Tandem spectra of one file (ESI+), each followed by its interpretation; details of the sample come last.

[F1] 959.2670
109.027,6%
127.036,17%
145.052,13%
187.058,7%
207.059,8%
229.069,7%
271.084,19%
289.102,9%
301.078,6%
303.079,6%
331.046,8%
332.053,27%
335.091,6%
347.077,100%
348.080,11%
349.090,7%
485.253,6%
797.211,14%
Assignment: Mass differences fit C6H10O5 to 797.211. Main product ions: 349.090 C17H17O8+, 347.077 C17H15O8+, 331.046 C16H11O8+, 289.102 C23H13+, 229.069 C10H13O6+, 187.058 C8H11O5+. Ion formula probably C41H51O26+. Class: Flavonoids. Confidence 0.82. RT 2.9 min.

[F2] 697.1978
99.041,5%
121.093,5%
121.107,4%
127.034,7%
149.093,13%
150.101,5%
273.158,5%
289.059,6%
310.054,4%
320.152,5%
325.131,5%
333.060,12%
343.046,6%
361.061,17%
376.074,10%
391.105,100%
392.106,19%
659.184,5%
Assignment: Peaks explained: 659.184 C28H35O18+, 391.105 C12H23O14+, 343.046 C17H11O8+, 333.060 C16H13O8+. Ion C31H37O18+, likely [M+H]+ of C31H36O18; structure open. Confidence 0.81. RT 3.7 min.
Chance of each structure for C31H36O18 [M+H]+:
  COc1cc(-c2oc3c(OC)c(O)c(OC)c(OC)c3c(=O)c2OC2OC(COC(=O)CC(C)(O)CC(=O)O)C(O)C(O)C2O)ccc1O 0.38
  something else 0.62

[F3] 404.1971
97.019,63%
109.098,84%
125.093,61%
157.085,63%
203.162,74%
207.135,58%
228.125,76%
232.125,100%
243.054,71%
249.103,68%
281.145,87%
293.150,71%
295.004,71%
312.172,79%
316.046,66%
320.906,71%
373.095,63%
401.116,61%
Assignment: Main product ions: 293.150 C15H21N2O4+, 281.145 C18H18FN2+, 249.103 C13H14FN2O2+, 243.054 C13H8FN2O2+. Ion formula probably C21H27FN3O4+. Confidence 0.56. RT 7.3 min.
Chance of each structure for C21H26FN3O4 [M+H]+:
  premafloxacin, CNC(C)C1CCN(c2c(F)cc3c(=O)c(C(=O)O)cn(C4CC4)c3c2OC)C1 0.47
  something else 0.53

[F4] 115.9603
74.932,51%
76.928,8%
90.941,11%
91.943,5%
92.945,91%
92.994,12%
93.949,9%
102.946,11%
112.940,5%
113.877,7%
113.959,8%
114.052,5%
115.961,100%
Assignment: Likely inorganic or metal-containing ion. Confidence 0.80. RT 14.7 min.

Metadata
Source: Citrus sinensis
Acquired on: maXis 4G
Extract: ethanol (100%)
Material: leaf
Data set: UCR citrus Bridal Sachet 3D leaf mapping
